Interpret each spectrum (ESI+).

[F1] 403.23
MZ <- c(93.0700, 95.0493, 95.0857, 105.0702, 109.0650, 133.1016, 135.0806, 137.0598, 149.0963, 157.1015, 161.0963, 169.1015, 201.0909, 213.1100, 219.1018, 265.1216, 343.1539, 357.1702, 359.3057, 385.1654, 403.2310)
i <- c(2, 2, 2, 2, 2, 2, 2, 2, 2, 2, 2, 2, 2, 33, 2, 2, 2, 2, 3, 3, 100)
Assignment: Low-mass fragments fit 169.1015 C13H13+, 157.1015 C12H13+, 149.0963 C10H13O+, 133.1016 C10H13+, 109.0650 C7H9O+, 105.0702 C8H9+, 95.0857 C7H11+, 95.0493 C6H7O+, 93.0700 C7H9+. Observed at 6.9 min.

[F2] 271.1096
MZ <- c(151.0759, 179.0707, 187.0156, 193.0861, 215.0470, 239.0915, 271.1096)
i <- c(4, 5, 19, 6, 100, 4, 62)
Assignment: Unassigned. Observed at 6.6 min.

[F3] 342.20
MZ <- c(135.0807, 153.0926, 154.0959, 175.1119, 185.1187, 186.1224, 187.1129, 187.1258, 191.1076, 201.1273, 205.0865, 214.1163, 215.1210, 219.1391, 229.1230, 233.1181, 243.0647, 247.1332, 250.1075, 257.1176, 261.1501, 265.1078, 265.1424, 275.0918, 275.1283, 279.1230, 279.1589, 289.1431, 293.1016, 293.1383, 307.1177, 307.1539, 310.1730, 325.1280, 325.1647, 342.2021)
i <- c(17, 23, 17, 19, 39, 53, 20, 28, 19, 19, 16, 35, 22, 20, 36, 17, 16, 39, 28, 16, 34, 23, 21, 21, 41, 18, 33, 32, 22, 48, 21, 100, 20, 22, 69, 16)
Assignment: Low-mass fragments fit 135.0807 C9H11O+. Observed at 6.9 min.

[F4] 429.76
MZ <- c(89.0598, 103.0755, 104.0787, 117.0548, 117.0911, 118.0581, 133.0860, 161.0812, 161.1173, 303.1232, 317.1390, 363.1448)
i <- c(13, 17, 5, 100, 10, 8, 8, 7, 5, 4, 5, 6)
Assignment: Low-mass fragments fit 161.1173 C8H17O3+, 161.0812 C7H13O4+, 133.0860 C6H13O3+, 117.0911 C6H13O2+, 117.0548 C5H9O3+, 103.0755 C5H11O2+, 89.0598 C4H9O2+. Observed at 6.4 min.

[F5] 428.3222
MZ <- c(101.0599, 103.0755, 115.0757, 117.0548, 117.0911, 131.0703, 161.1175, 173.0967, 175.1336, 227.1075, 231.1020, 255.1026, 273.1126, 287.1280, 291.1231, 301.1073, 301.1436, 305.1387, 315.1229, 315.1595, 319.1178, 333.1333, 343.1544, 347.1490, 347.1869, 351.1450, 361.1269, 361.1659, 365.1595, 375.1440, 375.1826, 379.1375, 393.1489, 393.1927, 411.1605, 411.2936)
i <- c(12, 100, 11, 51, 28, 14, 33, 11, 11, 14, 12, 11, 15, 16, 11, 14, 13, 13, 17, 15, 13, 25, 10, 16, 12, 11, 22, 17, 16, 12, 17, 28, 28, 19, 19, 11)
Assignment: Low-mass fragments fit 161.1175 C8H17O3+, 131.0703 C6H11O3+, 117.0911 C6H13O2+, 117.0548 C5H9O3+, 115.0757 C6H11O2+, 103.0755 C5H11O2+, 101.0599 C5H9O2+. Observed at 6.5 min.

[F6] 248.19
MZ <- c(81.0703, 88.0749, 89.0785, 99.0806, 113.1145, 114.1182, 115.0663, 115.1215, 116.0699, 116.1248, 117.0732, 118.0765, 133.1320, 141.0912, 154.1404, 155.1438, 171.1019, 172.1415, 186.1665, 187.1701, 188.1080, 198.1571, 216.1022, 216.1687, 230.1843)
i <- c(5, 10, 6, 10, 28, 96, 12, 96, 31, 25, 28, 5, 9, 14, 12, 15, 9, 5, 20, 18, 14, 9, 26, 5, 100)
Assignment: Unassigned. Observed at 7.3 min.

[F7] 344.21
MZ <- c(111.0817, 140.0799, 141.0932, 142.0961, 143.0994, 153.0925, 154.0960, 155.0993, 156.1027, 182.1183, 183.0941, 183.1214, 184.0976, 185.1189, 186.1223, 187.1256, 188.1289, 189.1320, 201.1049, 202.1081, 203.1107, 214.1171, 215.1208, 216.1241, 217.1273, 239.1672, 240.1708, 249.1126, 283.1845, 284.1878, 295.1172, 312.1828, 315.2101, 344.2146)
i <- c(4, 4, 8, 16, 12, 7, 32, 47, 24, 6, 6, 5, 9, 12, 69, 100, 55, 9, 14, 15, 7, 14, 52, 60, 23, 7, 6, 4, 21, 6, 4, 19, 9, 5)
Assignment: Low-mass fragments fit 156.1027 C8H14NO2+. Observed at 6.9 min.

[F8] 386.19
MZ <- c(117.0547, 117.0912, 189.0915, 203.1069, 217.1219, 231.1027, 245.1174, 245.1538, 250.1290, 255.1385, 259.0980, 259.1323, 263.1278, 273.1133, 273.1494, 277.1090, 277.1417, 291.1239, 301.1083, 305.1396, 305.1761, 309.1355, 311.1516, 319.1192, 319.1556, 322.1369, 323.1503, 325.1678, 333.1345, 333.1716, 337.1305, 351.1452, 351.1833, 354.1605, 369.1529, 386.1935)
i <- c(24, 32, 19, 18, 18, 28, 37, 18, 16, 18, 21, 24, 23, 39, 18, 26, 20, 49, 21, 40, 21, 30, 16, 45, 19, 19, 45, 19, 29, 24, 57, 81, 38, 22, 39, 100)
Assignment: Low-mass fragments fit 117.0912 C6H13O2+, 117.0547 C5H9O3+. Observed at 6.2 min.

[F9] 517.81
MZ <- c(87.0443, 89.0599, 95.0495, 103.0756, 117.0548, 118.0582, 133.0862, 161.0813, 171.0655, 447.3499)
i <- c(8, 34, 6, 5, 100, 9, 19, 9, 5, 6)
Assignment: Low-mass fragments fit 161.0813 C7H13O4+, 133.0862 C6H13O3+, 117.0548 C5H9O3+, 95.0495 C6H7O+, 89.0599 C4H9O2+, 87.0443 C4H7O2+. Observed at 6.7 min.

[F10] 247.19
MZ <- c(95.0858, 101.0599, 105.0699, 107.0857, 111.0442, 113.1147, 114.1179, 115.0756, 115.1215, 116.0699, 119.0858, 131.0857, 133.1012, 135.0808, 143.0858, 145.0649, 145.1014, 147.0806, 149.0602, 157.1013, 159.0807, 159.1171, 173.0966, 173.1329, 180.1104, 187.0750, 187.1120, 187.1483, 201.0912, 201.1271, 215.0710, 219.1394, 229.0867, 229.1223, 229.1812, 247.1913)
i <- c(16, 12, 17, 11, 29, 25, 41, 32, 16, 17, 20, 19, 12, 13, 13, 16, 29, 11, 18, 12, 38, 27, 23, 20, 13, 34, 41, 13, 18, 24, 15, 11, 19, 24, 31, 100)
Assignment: Low-mass fragments fit 115.0756 C6H11O2+, 101.0599 C5H9O2+. Observed at 7.3 min.

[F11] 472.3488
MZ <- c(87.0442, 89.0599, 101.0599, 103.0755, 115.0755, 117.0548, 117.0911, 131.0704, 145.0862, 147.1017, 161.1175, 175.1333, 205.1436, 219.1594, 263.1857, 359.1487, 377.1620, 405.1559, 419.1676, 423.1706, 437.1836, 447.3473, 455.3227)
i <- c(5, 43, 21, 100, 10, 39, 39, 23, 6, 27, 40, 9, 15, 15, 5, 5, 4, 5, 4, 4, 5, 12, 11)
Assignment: Low-mass fragments fit 161.1175 C8H17O3+, 147.1017 C7H15O3+, 145.0862 C7H13O3+, 131.0704 C6H11O3+, 117.0911 C6H13O2+, 117.0548 C5H9O3+, 115.0755 C6H11O2+, 103.0755 C5H11O2+, 101.0599 C5H9O2+, 89.0599 C4H9O2+, 87.0442 C4H7O2+. Observed at 6.4 min.

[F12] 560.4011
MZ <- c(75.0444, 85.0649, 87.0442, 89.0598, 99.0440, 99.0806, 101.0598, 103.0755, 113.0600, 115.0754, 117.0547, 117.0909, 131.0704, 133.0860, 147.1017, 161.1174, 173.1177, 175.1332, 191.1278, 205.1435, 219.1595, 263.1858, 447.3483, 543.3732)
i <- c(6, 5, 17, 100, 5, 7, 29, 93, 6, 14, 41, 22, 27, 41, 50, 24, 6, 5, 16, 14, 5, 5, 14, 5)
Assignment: Low-mass fragments fit 173.1177 C9H17O3+, 161.1174 C8H17O3+, 147.1017 C7H15O3+, 133.0860 C6H13O3+, 131.0704 C6H11O3+, 117.0909 C6H13O2+, 117.0547 C5H9O3+, 115.0754 C6H11O2+, 113.0600 C6H9O2+, 103.0755 C5H11O2+, 101.0598 C5H9O2+, 99.0806 C6H11O+, 89.0598 C4H9O2+, 87.0442 C4H7O2+, 85.0649 C5H9O+, 75.0444 C3H7O2+. Observed at 6.6 min.

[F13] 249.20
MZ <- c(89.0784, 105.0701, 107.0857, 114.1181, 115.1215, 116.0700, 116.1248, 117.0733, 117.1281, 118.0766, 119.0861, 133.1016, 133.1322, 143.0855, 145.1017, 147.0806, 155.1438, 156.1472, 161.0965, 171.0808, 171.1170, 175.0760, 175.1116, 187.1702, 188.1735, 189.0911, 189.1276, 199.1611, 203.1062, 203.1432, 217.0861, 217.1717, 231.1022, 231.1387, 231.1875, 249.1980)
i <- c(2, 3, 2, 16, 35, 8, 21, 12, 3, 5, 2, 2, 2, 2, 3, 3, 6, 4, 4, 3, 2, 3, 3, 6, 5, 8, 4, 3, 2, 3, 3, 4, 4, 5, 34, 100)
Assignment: No confident match or formula. Observed at 7.3 min.

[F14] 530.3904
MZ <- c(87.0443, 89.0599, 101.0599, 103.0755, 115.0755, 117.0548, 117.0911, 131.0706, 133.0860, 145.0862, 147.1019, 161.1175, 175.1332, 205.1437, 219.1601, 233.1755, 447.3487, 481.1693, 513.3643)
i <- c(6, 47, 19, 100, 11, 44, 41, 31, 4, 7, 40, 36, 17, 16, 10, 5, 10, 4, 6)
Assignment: Low-mass fragments fit 161.1175 C8H17O3+, 147.1019 C7H15O3+, 145.0862 C7H13O3+, 131.0706 C6H11O3+, 117.0911 C6H13O2+, 117.0548 C5H9O3+, 115.0755 C6H11O2+, 103.0755 C5H11O2+, 101.0599 C5H9O2+, 89.0599 C4H9O2+, 87.0443 C4H7O2+. Observed at 7.2 min.

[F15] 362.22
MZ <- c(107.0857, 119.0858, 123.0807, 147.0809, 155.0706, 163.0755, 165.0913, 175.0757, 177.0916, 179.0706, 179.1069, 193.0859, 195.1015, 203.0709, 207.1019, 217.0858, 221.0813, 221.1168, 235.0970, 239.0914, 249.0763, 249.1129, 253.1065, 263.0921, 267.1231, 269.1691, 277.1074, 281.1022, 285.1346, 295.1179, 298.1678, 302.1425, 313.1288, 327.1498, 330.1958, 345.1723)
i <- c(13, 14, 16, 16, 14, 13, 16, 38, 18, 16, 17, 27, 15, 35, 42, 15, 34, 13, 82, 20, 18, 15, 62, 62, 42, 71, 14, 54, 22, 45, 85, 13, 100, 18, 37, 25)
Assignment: Low-mass fragments fit 155.0706 C8H11O3+, 123.0807 C8H11O+, 119.0858 C9H11+, 107.0857 C8H11+. Observed at 7.0 min.

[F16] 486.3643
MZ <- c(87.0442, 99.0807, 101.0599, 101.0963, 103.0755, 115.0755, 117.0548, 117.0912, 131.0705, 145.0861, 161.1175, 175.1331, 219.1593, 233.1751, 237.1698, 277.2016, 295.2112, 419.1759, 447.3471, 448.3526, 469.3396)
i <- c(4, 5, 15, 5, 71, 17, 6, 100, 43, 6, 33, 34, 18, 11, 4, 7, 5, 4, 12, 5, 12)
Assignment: Low-mass fragments fit 161.1175 C8H17O3+, 145.0861 C7H13O3+, 131.0705 C6H11O3+, 117.0912 C6H13O2+, 117.0548 C5H9O3+, 115.0755 C6H11O2+, 103.0755 C5H11O2+, 101.0599 C5H9O2+. Observed at 7.0 min.

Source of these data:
Source given for the study: environmental samples
MS platform: Q Exactive
Study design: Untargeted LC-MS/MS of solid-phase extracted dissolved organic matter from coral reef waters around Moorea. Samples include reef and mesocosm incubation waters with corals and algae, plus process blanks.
Setting: coral reef, Moorea
Extract: solid-phase extraction (PPL)
Material: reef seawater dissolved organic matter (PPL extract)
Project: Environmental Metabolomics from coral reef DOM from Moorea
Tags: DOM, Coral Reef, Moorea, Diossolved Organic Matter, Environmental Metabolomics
